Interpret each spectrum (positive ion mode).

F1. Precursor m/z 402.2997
57.0805: 2; 105.0368: 3; 116.9681: 10; 120.0817: 33 (C8H10N+); 123.1157: 3; 166.0867: 33 (C9H12NO2+); 195.0336: 7; 207.0341: 4; 208.0945: 9; 254.9869: 4; 257.0081: 5; 272.1572: 7; 280.2686: 7; 385.2827: 6; 402.3002: 100 (precursor)
Call: Likely the lipid FA 16:1 amide of phenylalanine (C25H39NO3, [M+H]+). (p = 0.76). Retention 1.4 min.

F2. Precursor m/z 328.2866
69.0741: 12; 90.0557: 100 (C3H8NO2+); 90.0647: 47; 102.0940: 22; 239.2295: 33; 239.2387: 11 (C16H31O+); 296.2366: 49; 311.2604: 75 (C19H35O3+)
Call: Best ion formula, uncertain: C19H38NO3+. A better scan would help confirm this. (p = 0.66). Retention 1.4 min.
Ranked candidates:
  Ala-C16:0, CCCCCCCCCCCCCCCC(=O)NC(C)C(=O)O as [M+H]+ 0.12
  Majoranolide, CCCCCCCCCCCCCC=C1CC(O)COC1=O as [M+NH4]+ 0.03
  not listed 0.85

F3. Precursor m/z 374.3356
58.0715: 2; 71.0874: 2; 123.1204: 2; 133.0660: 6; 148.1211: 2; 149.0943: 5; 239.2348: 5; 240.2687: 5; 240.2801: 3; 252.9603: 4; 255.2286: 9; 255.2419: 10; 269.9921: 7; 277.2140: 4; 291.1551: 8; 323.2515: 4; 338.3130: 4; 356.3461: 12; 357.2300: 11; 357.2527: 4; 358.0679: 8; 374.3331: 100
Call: No annotation. Retention 1.4 min.

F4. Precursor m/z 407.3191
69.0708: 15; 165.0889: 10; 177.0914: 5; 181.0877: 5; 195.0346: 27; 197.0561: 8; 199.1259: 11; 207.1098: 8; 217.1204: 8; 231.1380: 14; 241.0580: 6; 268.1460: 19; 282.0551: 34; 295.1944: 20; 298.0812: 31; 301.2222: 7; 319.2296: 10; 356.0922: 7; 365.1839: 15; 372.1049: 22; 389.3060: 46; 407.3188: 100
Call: Low-mass fragments fit 69.0708 C5H9+. Retention 1.7 min.

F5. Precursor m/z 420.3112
91.0564: 3; 119.0518: 4; 123.0442: 5 (C7H7O2+); 136.0751: 54 (C8H10NO+); 147.0442: 7 (C9H7O2+); 149.1318: 3; 165.0546: 40 (C9H9O3+); 182.0807: 73 (C9H12NO3+); 313.0008: 5; 374.3029: 8; 385.2585: 4; 385.2691: 5; 402.2610: 2; 403.2821: 9; 420.3101: 100 (precursor)
Call: Likely Tyr-C16:0, CCCCCCCCCCCCCCCC(=O)NC(Cc1ccc(O)cc1)C(=O)O or a close isomer (C25H41NO4, [M+H]+). Likely class: Carboxylic acids and derivatives. (p = 0.80). Retention 1.2 min.
Ranked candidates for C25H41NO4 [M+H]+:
  Tyr-C16:0, CCCCCCCCCCCCCCCC(=O)NC(Cc1ccc(O)cc1)C(=O)O 0.80
  not listed 0.20

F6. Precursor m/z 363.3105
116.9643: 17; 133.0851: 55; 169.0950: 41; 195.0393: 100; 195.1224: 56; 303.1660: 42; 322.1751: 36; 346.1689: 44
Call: Best ion formula, uncertain: C20H43O5+. Retention 1.6 min.

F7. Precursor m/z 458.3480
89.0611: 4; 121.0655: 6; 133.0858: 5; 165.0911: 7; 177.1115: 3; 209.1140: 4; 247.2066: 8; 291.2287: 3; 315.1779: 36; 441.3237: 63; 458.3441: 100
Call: Neutral losses: NH3 to 441.3237. Low-mass fragments fit 121.0655 C8H9O+. Retention 1.6 min.

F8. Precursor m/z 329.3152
116.9734: 3; 268.2633: 100 (C17H34NO+); 294.2405: 4; 311.2808: 11; 329.3159: 50 (precursor)
Call: Best ion formula, uncertain: C19H41N2O2+. (p = 0.71). Retention 1.3 min.
Ranked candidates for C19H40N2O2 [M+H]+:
  N,N-dimethyl-3-(tetradecanoylamino)propan-1-amine oxide, CCCCCCCCCCCCCC(=O)NCCC[N+](C)(C)[O-] 0.28
  6-(2-hydroxyethylamino)-N-undecylhexanamide, CCCCCCCCCCCNC(=O)CCCCCNCCO 0.03
  not listed 0.69

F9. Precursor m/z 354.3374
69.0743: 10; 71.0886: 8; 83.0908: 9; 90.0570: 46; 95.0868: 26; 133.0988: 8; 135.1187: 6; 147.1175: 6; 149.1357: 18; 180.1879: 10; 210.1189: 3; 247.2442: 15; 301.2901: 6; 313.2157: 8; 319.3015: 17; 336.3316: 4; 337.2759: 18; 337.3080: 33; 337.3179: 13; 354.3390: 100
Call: Best ion formula, uncertain: C22H44NO2+. Retention 1.5 min.

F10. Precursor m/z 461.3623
116.9708: 6; 137.0589: 6 (C8H9O2+); 151.0757: 6 (C9H11O2+); 165.0970: 10; 167.0690: 5; 177.0916: 16 (C11H13O2+); 179.0674: 4; 195.0365: 32; 201.1238: 4; 221.1107: 4; 237.1157: 4; 379.1535: 6; 383.3331: 4 (C27H43O+); 397.3454: 4 (C28H45O+); 401.3327: 10; 407.3344: 12; 415.3567: 23 (C28H47O2+); 419.3465: 4; 425.3336: 6; 425.3501: 16; 443.3510: 50 (C29H47O3+); 461.3624: 100 (precursor)
Call: Likely formula C29H48O4 ([M+H]+, ion C29H49O4+). (p = 0.74). Retention 1.3 min.
Ranked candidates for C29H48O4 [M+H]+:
  Leiwansterol A, CCC(CCC(C)C1CC(O)C2=C3C(=O)CC4CC(O)CCC4(C)C3(O)CCC21C)C(C)C 0.16
  CCC(CCC(C)C1CCC2C3C4OCC5(CCC(O)CC5(O)C4=O)C3CCC12C)C(C)C 0.06
  CC(C)CCCC(C)C1CCC2C3CC(=O)C4CC(O)CC(CC(=O)O)C4(C)C3CCC12C 0.04
  not listed 0.74

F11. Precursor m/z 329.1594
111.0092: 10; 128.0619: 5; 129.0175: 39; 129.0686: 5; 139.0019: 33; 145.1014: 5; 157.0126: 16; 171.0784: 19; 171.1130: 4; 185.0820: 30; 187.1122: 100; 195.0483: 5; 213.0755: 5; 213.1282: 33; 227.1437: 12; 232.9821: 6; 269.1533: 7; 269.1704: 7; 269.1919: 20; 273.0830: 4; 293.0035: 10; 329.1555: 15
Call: Formula candidates: C16H25O7+, score 0.61. The first would be C16H24O7 as [M+H]+. If C16H25O7+: peaks explained: 213.1282 C15H17O+, 213.0755 C10H13O5+, 187.1122 C13H15O+, 185.0820 C9H13O4+, 157.0126 C6H5O5+, 145.1014 C11H13+, 129.0175 C5H5O4+. Retention 1.5 min.

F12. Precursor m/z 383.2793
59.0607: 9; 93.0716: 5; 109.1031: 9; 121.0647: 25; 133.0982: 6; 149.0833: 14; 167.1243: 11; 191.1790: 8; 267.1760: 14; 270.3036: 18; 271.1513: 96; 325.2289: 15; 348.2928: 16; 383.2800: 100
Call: Composition C22H39O5+; not identified further. This ion alone may not settle the call. Retention 1.3 min.

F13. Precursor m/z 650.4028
184.0734: 32 (C5H15NO4P+); 184.0960: 1; 185.0781: 1; 509.3538: 2; 592.3604: 5 (C29H55NO9P+); 632.3948: 17 (C32H59NO9P+); 633.4480: 3; 650.4041: 100 (precursor)
Call: Likely formula C32H60NO10P ([M+H]+, ion C32H61NO10P+). Likely class: Glycerophospholipids. (p = 0.82). Retention 1.6 min.

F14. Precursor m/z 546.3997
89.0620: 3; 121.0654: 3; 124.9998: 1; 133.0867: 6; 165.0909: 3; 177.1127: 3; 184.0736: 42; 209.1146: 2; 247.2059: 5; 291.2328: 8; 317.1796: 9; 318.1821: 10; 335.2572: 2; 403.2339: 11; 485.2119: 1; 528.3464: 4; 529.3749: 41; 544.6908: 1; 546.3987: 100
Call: Neutral losses: NH3 to 529.3749. Low-mass fragments fit 133.0867 C6H13O3+, 121.0654 C8H9O+. Retention 1.5 min.

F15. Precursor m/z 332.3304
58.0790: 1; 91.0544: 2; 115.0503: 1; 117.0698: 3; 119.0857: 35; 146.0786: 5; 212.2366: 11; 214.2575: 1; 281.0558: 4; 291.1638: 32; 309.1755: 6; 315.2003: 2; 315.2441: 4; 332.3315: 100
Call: Composition C23H42N+; not identified further. Retention 1.4 min.

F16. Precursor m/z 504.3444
86.0969: 1 (C5H12N+); 104.1072: 5 (C5H14NO+); 124.9993: 1 (C2H6O4P+); 166.0626: 2 (C5H13NO3P+); 181.0247: 2; 184.0762: 3 (C12H10NO+); 240.0995: 8 (C8H19NO5P+); 332.2985: 1; 363.2913: 24 (C23H39O3+); 445.2777: 2; 504.3461: 100 (precursor)
Call: Tentatively the lipid LPC O-18:3 (C26H50NO6P, [M+H]+). (p = 0.64). Retention 1.6 min.

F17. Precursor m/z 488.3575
89.0625: 6; 121.0653: 5 (C8H9O+); 133.0874: 8; 147.0791: 3; 165.0908: 4 (C10H13O2+); 177.1120: 5; 209.1174: 3; 233.1907: 10 (C16H25O+ from *CCOc1ccc(C(C)(C)CC(C)(C)C)cc1); 277.2150: 12; 321.2425: 3; 359.2049: 34 (C18H31O7+ from *c1ccc(OCCOCCOCCOCCOCCOCCO)cc1); 471.3318: 70 (C26H47O7+); 488.3583: 100 (precursor)
Call: [M+NH4]+ of C26H46O7, probably CC(C)(C)CC(C)(C)c1ccc(OCCOCCOCCOCCOCCOCCO)cc1. Likely class: Benzene and substituted derivatives. (p = 0.78). Retention 1.3 min.
Ranked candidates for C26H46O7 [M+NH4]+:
  CC(C)(C)CC(C)(C)c1ccc(OCCOCCOCCOCCOCCOCCO)cc1 0.78
  not listed 0.22

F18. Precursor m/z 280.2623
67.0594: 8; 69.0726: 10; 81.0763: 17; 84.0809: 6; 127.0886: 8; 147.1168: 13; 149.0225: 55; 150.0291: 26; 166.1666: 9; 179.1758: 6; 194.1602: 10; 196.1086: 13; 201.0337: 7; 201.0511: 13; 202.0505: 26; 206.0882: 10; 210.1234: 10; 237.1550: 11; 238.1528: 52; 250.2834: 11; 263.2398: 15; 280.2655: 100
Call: Best ion formula, uncertain: C18H34NO+. Retention 1.5 min.

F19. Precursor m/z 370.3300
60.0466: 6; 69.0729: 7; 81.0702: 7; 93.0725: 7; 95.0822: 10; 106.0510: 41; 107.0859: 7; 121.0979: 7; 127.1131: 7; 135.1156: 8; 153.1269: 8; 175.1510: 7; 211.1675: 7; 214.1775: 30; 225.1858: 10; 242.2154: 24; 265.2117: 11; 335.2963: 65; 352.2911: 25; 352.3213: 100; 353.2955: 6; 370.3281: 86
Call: Neutral losses: H2O to 352.3213. Formula candidates: C22H44NO3+, score 0.95. The first would be C22H43NO3 as [M+H]+. If C22H44NO3+: main product ions: 352.3213 C22H42NO2+, 335.2963 C22H39O2+, 225.1858 C14H25O2+, 153.1269 C10H17O+, 107.0859 C8H11+, 106.0510 C3H8NO3+, 81.0702 C6H9+. Retention 1.3 min.

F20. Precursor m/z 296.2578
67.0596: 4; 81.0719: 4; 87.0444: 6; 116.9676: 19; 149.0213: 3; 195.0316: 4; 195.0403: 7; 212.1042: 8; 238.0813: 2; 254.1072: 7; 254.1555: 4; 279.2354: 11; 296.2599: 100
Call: Best ion formula, uncertain: C18H34NO2+. A better scan would help confirm this. Retention 1.6 min.

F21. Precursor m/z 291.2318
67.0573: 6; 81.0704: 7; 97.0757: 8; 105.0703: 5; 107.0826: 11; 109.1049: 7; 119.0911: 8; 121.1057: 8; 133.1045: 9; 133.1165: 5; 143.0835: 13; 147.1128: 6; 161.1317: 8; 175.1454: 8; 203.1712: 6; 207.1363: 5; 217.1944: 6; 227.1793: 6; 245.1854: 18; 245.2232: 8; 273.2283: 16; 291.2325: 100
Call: Composition C19H31O2+; not identified further. Retention 1.6 min.

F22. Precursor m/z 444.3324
89.0627: 7; 121.0661: 10; 133.0857: 8; 165.0896: 16; 209.1151: 6; 227.1302: 5; 233.1917: 8 (C16H25O+); 277.2196: 7; 299.1645: 4; 315.1795: 64 (C16H27O6+); 399.2520: 6; 427.3050: 100 (C24H43O6+); 444.3309: 94 (precursor)
Call: Tentatively CC(C)(C)CC(C)(C)c1ccc(OCCOCCOCCOCCOCCO)cc1 (C24H42O6, [M+NH4]+). A better scan would help confirm this. (p = 0.53). Retention 1.3 min.
Ranked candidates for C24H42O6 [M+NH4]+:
  CC(C)(C)CC(C)(C)c1ccc(OCCOCCOCCOCCOCCO)cc1 0.53
  CCCCCC(C)(C)c1ccc(OCCOCCOCCOCCOCCO)cc1 0.04
  not listed 0.43

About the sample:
Sample origin: Rattus norvegicus
Method: QTOF positive mode
Material: mammary gland fat pad
Dataset: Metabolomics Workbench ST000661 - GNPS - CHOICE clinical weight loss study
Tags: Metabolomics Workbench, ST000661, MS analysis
